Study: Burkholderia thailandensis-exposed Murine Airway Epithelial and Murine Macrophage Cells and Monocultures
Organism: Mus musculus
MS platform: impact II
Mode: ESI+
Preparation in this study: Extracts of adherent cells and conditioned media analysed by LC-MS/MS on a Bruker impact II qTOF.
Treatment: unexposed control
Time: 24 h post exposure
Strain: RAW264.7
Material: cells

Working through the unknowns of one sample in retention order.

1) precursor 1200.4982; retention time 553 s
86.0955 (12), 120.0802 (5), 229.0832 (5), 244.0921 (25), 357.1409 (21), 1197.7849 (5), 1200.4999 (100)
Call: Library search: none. No confident formula. Fragments with one fitting formula: 120.0802 C8H10N+, 86.0955 C5H12N+.

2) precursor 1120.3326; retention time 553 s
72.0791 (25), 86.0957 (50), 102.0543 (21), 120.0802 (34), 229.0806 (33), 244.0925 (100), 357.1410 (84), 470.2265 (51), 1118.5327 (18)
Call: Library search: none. No confident formula. Fragments with one fitting formula: 120.0802 C8H10N+, 102.0543 C4H8NO2+, 86.0957 C5H12N+.

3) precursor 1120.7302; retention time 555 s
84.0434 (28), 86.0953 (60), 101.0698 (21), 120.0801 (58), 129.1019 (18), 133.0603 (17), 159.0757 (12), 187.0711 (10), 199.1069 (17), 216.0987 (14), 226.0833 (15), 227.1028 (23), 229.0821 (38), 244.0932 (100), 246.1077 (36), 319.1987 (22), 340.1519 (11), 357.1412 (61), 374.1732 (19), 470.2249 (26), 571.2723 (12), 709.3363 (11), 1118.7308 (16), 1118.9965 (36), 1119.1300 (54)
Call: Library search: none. No confident formula. Fragments with one fitting formula: 159.0757 C6H11N2O3+, 129.1019 C6H13N2O+, 120.0801 C8H10N+, 101.0698 C4H9N2O+, 86.0953 C5H12N+, 84.0434 C4H6NO+.

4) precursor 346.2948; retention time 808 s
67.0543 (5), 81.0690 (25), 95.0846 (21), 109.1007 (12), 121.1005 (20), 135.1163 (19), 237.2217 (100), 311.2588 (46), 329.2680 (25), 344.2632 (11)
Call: Ion formula C19H40NO4+; adduct and structure open.

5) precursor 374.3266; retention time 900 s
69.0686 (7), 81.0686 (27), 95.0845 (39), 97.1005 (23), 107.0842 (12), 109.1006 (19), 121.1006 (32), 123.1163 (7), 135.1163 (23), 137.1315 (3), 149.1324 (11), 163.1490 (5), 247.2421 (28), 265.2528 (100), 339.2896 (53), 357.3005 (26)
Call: Ion formula C21H44NO4+; adduct and structure open.

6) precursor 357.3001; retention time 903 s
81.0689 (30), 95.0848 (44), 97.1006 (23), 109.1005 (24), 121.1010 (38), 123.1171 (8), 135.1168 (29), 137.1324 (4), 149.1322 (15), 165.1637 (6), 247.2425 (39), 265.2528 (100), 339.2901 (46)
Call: Best ion formula, uncertain: C21H41O4+. This scan alone may not settle the call. Confidence 0.67.
Peak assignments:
165.1637 C12H21+ (C9H20O4 lost)
149.1322 C11H17+
135.1168 C10H15+
123.1171 C9H15+
121.1010 C9H13+
109.1005 C8H13+
97.1006 C7H13+
95.0848 C7H11+
81.0689 C6H9+

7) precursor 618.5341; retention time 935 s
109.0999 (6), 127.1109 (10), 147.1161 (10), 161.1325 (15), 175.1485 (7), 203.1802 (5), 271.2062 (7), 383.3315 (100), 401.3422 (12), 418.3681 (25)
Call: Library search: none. No confident formula. Fragments with one fitting formula: 147.1161 C11H15+, 127.1109 C8H15O+, 109.0999 C8H13+.

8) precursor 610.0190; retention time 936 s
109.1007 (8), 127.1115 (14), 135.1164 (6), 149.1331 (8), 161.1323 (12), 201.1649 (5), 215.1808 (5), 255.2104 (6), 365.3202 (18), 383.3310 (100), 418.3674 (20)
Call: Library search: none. No confident formula. Fragments with one fitting formula: 135.1164 C10H15+, 127.1115 C8H15O+, 109.1007 C8H13+.

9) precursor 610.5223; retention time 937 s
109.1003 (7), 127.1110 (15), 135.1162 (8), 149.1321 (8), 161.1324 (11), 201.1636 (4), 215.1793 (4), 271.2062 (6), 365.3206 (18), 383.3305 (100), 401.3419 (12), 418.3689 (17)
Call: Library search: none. Candidate ion formulas, none certain: C37H72NO3S+ 0.71. The first would be C37H71NO3S as [M+H]+. Under C37H72NO3S+: peaks explained: 418.3689 C24H52NO2S+, 401.3419 C24H49O2S+, 383.3305 C24H47OS+, 365.3206 C24H45S+, 271.2062 C16H31OS+, 161.1324 C12H17+, 149.1321 C11H17+, 135.1162 C10H15+, 127.1110 C8H15O+, 109.1003 C8H13+.

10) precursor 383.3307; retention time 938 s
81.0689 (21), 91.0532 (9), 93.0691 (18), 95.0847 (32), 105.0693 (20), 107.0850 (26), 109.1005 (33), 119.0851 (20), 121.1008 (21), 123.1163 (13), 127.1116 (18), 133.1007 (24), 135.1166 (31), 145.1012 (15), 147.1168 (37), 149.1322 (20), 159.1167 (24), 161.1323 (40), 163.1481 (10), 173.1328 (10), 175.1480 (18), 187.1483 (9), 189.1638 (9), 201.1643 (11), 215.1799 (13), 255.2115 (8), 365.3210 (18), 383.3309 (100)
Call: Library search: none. No confident formula. Fragments with one fitting formula: 149.1322 C11H17+, 135.1166 C10H15+, 133.1007 C10H13+, 127.1116 C8H15O+, 123.1163 C9H15+, 121.1008 C9H13+, 119.0851 C9H11+, 109.1005 C8H13+, 107.0850 C8H11+, 105.0693 C8H9+, 95.0847 C7H11+, 93.0691 C7H9+, 91.0532 C7H7+, 81.0689 C6H9+.

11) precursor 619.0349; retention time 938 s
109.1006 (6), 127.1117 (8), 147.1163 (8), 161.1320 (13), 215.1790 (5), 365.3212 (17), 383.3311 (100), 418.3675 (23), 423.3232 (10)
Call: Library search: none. No confident formula. Fragments with one fitting formula: 161.1320 C12H17+, 147.1163 C11H15+, 109.1006 C8H13+.

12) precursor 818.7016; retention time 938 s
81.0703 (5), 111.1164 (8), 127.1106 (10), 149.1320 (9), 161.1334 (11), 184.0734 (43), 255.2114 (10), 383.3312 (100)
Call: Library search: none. No confident formula. Fragments with one fitting formula: 149.1320 C11H17+, 111.1164 C8H15+.

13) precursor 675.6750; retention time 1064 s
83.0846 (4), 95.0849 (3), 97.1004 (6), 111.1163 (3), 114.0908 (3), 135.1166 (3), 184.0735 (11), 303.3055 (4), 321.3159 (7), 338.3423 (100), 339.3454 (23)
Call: Ion formula C44H87N2O2+; adduct and structure open. This scan alone may not settle the call.

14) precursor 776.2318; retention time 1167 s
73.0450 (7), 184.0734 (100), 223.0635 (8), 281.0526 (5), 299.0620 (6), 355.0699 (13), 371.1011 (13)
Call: Reads as siloxane background ion. Confidence 0.95.

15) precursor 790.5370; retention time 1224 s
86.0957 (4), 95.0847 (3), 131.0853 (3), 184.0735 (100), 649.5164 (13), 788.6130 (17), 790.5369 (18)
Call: Ion formula C45H77NO8P+; adduct and structure open. This scan alone may not settle the call.

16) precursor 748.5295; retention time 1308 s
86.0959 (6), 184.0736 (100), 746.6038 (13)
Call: Best ion formula, uncertain: C43H75NO7P+. This scan alone may not settle the call.

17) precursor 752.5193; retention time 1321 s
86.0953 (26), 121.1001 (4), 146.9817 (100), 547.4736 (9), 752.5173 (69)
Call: C40H76NNaO8P+; most likely C40H76NO8P as [M+Na]+. No structure assigned. Class: Glycerophospholipids. Confidence 0.82.
Peak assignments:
752.5173 C40H76NNaO8P+ precursor
146.9817 C2H5NaO4P+
121.1001 C9H13+
86.0953 C5H12N+
